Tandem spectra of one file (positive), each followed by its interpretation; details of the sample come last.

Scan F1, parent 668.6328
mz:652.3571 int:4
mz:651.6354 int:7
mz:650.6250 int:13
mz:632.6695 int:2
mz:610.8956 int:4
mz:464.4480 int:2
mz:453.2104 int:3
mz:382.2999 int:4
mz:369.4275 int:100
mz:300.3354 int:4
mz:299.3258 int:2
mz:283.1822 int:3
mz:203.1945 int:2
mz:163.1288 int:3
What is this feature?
Composition C45H82NO2+; not identified further. A better scan would help confirm this. Much of the strong signal is not assigned to this ion. tR 4391 s.

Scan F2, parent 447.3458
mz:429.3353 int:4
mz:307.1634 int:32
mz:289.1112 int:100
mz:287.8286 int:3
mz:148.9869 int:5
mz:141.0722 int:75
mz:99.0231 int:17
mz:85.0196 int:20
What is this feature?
Tentative composition C28H47O4+. A better scan would help confirm this. Much of the strong signal is not assigned to this ion. tR 4398 s.

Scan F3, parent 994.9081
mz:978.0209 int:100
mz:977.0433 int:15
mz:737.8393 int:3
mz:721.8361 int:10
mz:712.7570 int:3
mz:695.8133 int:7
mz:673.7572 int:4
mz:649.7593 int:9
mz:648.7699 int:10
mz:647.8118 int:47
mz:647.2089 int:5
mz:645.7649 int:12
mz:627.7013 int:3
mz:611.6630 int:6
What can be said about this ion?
Tentative composition C65H118NO5+. The selected precursor is its M+2 isotope peak. tR 4401 s.

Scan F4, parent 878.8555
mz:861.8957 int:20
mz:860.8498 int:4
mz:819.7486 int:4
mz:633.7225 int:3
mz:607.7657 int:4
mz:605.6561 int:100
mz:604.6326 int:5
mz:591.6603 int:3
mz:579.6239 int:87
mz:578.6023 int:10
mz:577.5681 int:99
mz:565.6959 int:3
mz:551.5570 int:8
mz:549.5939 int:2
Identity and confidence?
Tentative composition C56H112NO5+. A better scan would help confirm this. tR 4397 s.

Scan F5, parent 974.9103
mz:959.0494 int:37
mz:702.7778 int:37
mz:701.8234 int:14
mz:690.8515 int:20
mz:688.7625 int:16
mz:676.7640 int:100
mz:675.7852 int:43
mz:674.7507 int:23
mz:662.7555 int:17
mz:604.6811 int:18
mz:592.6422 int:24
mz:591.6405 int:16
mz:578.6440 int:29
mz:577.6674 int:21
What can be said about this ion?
Tentative composition C62H120NO6+. tR 4404 s.

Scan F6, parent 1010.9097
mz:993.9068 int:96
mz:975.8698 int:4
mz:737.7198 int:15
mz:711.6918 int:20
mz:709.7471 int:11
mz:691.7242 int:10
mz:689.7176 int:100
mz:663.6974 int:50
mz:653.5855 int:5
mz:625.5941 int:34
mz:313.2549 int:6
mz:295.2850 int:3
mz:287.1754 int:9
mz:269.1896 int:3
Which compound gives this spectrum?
Tentative composition C65H120NO6+. A better scan would help confirm this. tR 4394 s.
Annotated peaks: 625.5941: C43H77O2+ | 653.5855: C44H77O3+ | 689.7176: C47H93O2+ | 709.7471: C50H95N+• | 737.7198: C51H93O2+ | 993.9068: C65H119NO5+•

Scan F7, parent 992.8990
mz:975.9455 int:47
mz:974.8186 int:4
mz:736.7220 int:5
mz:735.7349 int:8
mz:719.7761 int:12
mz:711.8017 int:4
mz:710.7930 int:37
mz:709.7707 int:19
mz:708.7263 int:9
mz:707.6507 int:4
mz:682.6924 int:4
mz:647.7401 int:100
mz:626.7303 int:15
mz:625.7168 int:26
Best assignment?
Tentative composition C65H118NO5+. A better scan would help confirm this. tR 4392 s.

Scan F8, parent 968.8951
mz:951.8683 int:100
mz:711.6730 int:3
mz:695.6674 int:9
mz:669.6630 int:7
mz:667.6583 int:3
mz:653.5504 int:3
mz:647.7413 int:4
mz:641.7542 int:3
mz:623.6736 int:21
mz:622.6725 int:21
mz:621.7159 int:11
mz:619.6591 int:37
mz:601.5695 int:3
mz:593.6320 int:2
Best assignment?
Tentative composition C63H118NO5+. A better scan would help confirm this. tR 4399 s.

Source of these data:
Organism or sample type: Homo sapiens
MS platform: LTQ Orbitrap Velos
Material: Calu-3 2B4 cells
Treatment: MERS-CoV delta35 mutant infection
Time: 7 hours
Method: lipidomics, positive mode
Dataset: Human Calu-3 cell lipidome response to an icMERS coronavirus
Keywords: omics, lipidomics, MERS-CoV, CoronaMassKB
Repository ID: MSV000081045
